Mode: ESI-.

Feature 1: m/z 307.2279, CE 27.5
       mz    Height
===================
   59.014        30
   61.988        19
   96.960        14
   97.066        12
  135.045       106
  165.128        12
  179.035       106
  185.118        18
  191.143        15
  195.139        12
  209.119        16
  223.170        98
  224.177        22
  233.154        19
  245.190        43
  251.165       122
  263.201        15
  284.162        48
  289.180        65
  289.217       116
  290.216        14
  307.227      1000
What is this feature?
The ion is C19H31O3-.

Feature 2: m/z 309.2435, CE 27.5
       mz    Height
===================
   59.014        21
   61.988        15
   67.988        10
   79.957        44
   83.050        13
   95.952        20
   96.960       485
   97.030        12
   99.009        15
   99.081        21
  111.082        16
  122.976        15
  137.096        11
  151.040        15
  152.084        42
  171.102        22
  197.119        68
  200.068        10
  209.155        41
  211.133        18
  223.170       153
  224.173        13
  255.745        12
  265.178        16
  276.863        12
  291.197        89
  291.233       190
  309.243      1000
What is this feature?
Likely formula C19H34O3 ([M-H]-, ion C19H33O3-).

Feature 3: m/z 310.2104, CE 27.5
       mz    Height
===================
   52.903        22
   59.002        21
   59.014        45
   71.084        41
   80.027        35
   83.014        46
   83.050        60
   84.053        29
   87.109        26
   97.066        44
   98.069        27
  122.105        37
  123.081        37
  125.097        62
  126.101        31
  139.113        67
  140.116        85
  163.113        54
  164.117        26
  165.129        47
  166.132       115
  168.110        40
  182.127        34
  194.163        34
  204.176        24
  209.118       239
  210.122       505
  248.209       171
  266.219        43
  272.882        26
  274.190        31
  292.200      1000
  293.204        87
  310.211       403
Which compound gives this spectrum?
Precursor loses H2O to 292.200. Low-mass fragments fit 139.113 C9H15O-, 125.097 C8H13O-, 83.050 C5H7O-. No formula scored well. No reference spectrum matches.

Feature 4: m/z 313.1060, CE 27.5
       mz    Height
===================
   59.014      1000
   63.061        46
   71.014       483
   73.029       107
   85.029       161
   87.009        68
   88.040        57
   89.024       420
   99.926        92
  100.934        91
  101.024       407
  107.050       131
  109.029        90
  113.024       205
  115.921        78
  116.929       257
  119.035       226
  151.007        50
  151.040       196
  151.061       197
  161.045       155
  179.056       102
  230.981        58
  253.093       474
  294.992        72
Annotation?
Ranked ion formulas (unconfirmed): C11H22O8P-, score 0.80. Under C11H22O8P-: main product ions: 161.045 C6H9O5-, 151.061 C5H11O5-, 151.040 C8H7O3-, 119.035 C4H7O4-, 113.024 C5H5O3-, 109.029 C6H5O2-, 107.050 C7H7O-, 101.024 C4H5O3-, 89.024 C3H5O3-, 87.009 C3H3O3-, 85.029 C4H5O2-, 73.029 C3H5O2-, 71.014 C3H3O2-, 59.014 C2H3O2-. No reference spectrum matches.

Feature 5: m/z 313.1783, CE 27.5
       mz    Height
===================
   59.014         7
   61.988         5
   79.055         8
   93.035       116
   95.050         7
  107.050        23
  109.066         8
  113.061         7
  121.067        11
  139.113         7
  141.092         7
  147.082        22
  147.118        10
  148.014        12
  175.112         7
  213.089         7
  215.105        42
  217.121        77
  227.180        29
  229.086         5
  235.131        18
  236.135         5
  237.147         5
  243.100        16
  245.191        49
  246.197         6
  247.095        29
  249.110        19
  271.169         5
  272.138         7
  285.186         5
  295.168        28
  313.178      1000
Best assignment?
Precursor loses H2O to 295.168, C6H6 to 235.131. Low-mass fragments fit 147.118 C11H15-, 141.092 C8H13O2-, 139.113 C9H15O-, 121.067 C8H9O-, 113.061 C6H9O2-, 109.066 C7H9O-, 107.050 C7H7O-, 95.050 C6H7O-, 93.035 C6H5O-, 79.055 C6H7-, 59.014 C2H3O2-. No formula scored well. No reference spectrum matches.

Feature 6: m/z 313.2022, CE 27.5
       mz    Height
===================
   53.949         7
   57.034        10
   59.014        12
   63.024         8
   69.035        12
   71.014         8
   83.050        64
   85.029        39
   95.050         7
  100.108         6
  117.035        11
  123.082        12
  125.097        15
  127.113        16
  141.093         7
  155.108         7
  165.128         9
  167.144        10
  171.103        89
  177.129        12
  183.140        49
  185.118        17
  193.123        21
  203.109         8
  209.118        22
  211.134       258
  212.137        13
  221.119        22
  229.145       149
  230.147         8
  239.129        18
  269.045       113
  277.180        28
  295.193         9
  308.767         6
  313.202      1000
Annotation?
Tentatively the lipid FA 17:2;O3 (C17H30O5, [M-H]-). Estimated probability 0.56.
Assigned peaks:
- m/z 59.014 C2H3O2-
- m/z 69.035 C4H5O-
- m/z 83.050 C5H7O-
- m/z 85.029 C4H5O2-
- m/z 117.035 C8H5O-
- m/z 123.082 C8H11O-
- m/z 125.097 C8H13O-
- m/z 127.113 C8H15O-
- m/z 171.103 C9H15O3-
- m/z 177.129 C12H17O-
- m/z 183.140 C11H19O2-
- m/z 185.118 C10H17O3-
- m/z 209.118 C12H17O3-
- m/z 211.134 C12H19O3-
- m/z 229.145 C12H21O4- (loss of C5H8O)
- m/z 239.129 C13H19O4- (loss of C4H10O)
- m/z 313.202 C17H29O5- precursor

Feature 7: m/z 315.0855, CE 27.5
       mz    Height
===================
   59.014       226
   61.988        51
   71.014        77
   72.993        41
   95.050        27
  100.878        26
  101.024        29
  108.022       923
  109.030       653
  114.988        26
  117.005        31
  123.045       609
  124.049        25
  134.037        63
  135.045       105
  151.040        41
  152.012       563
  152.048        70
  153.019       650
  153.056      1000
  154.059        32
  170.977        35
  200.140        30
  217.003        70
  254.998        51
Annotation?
Ranked ion formulas (unconfirmed): C10H20O9P-, score 0.74. Under C10H20O9P-: peaks explained: 153.056 C8H9O3-, 153.019 C7H5O4-, 151.040 C8H7O3-, 135.045 C8H7O2-, 123.045 C7H7O2-, 109.030 C6H5O2-, 72.993 C2HO3-, 71.014 C3H3O2-, 59.014 C2H3O2-. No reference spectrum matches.

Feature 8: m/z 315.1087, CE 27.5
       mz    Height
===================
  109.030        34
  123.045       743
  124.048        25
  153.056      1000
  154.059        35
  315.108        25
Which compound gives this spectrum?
Tentatively Cimidahurinine, OCCc1ccc(O)c(OC2OC(CO)C(O)C(O)C2O)c1 or a related isomer (C14H20O8, [M-H]-). Estimated probability 0.51.
Candidates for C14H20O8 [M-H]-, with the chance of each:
- 2-Hydroxy-4-(2-hydroxyethyl)phenyl-beta-D-glucopyranoside, OCCc1ccc(OC2OC(CO)C(O)C(O)C2O)c(O)c1 (0.10)
- Cimidahurinine, OCCc1ccc(O)c(OC2OC(CO)C(O)C(O)C2O)c1 (0.05)
- other (0.85)
Assigned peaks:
- m/z 123.045 C7H7O2-
- m/z 153.056 C8H9O3-
- m/z 315.108 C14H19O8- precursor

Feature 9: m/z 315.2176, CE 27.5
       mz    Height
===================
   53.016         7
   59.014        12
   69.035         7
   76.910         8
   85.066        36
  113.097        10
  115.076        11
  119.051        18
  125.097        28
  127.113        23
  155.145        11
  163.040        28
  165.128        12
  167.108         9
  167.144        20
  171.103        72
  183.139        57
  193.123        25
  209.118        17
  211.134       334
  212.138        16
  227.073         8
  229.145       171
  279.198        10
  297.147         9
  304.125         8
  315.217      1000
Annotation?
Tentatively the lipid FA 17:1;O3 (C17H32O5, [M-H]-). Estimated probability 0.75.
Assigned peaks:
- m/z 85.066 C5H9O-
- m/z 119.051 C8H7O-
- m/z 125.097 C8H13O-
- m/z 127.113 C8H15O-
- m/z 167.144 C11H19O-
- m/z 171.103 C9H15O3-
- m/z 183.139 C11H19O2-
- m/z 211.134 C12H19O3-
- m/z 229.145 C12H21O4- (loss of C5H10O)
- m/z 315.217 C17H31O5- precursor

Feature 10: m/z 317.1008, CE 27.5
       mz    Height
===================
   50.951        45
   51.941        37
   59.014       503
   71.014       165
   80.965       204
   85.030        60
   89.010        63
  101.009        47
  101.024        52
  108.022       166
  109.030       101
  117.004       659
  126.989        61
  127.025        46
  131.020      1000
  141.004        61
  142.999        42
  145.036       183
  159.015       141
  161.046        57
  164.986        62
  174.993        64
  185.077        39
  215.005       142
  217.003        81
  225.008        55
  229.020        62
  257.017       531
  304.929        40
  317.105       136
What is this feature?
Low-mass fragments fit 161.046 C6H9O5-, 109.030 C6H5O2-, 101.024 C4H5O3-, 85.030 C4H5O2-, 71.014 C3H3O2-, 59.014 C2H3O2-. No formula scored well. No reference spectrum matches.

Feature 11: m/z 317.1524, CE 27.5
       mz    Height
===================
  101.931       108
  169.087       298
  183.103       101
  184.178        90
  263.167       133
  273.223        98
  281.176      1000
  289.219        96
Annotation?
Ion formula probably C16H26ClO4-. Estimated probability 0.83.
Assigned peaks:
- m/z 169.087 C9H13O3-
- m/z 183.103 C10H15O3-
- m/z 281.176 C16H25O4- (loss of HCl)

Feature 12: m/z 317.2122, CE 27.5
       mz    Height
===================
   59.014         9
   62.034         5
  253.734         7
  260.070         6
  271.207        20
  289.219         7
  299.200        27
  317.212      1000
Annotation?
The ion is C20H29O3-.

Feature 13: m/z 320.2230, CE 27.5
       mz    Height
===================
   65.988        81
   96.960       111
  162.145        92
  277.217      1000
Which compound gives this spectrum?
Likely formula C19H31NO3 ([M-H]-, ion C19H30NO3-). Estimated probability 0.76.
Assigned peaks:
- m/z 277.217 C18H29O2- (loss of HNCO)

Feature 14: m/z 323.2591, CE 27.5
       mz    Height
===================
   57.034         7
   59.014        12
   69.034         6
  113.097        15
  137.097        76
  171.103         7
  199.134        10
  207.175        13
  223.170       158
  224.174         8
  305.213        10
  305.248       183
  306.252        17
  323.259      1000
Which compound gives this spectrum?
Probably FA 20:2;O, C20H36O3, as [M-H]-. Estimated probability 0.75.
Assigned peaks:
- m/z 59.014 C2H3O2-
- m/z 113.097 C7H13O-
- m/z 137.097 C9H13O-
- m/z 199.134 C11H19O3-
- m/z 207.175 C14H23O-
- m/z 223.170 C14H23O2-
- m/z 305.248 C20H33O2- (loss of H2O)
- m/z 323.259 C20H35O3- precursor

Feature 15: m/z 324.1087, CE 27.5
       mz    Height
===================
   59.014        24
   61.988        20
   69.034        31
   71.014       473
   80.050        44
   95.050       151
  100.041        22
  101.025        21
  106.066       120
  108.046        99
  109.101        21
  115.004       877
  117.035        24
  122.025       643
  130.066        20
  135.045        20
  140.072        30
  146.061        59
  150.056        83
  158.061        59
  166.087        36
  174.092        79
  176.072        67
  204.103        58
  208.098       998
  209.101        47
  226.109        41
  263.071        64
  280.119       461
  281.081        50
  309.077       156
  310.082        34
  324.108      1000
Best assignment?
Ion formula probably C15H18NO7-. Estimated probability 0.84.
Assigned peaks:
- m/z 71.014 C3H3O2-
- m/z 80.050 C5H6N-
- m/z 95.050 C6H7O-
- m/z 106.066 C7H8N-
- m/z 108.046 C6H6NO-
- m/z 115.004 C4H3O4-
- m/z 122.025 C6H4NO2-
- m/z 146.061 C9H8NO-
- m/z 150.056 C8H8NO2-
- m/z 158.061 C10H8NO-
- m/z 174.092 C11H12NO-
- m/z 176.072 C10H10NO2-
- m/z 204.103 C12H14NO2-
- m/z 208.098 C11H14NO3-
- m/z 226.109 C11H16NO4- (loss of C4H2O3)
- m/z 280.119 C14H18NO5- (loss of CO2)
- m/z 324.108 C15H18NO7- precursor

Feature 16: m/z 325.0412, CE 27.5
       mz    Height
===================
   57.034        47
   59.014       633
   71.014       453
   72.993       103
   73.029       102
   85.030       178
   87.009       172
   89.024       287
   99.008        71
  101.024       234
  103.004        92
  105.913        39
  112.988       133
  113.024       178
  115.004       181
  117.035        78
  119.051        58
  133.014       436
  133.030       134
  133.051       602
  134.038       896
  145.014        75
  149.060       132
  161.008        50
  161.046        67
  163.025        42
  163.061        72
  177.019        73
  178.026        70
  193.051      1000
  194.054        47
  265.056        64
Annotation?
Likely formula C10H14O12 ([M-H]-, ion C10H13O12-). Estimated probability 0.71.
Assigned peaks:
- m/z 57.034 C3H5O-
- m/z 59.014 C2H3O2-
- m/z 71.014 C3H3O2-
- m/z 72.993 C2HO3-
- m/z 73.029 C3H5O2-
- m/z 85.030 C4H5O2-
- m/z 87.009 C3H3O3-
- m/z 89.024 C3H5O3-
- m/z 99.008 C4H3O3-
- m/z 101.024 C4H5O3-
- m/z 103.004 C3H3O4-
- m/z 112.988 C4HO4-
- m/z 113.024 C5H5O3-
- m/z 115.004 C4H3O4-
- m/z 117.035 C8H5O-
- m/z 133.014 C4H5O5-
- m/z 133.030 C8H5O2-
- m/z 133.051 C5H9O4-
- m/z 134.038 C8H6O2-•
- m/z 145.014 C5H5O5-
- m/z 161.046 C6H9O5-
- m/z 163.025 C5H7O6-
- m/z 163.061 C6H11O5-
- m/z 177.019 C9H5O4-
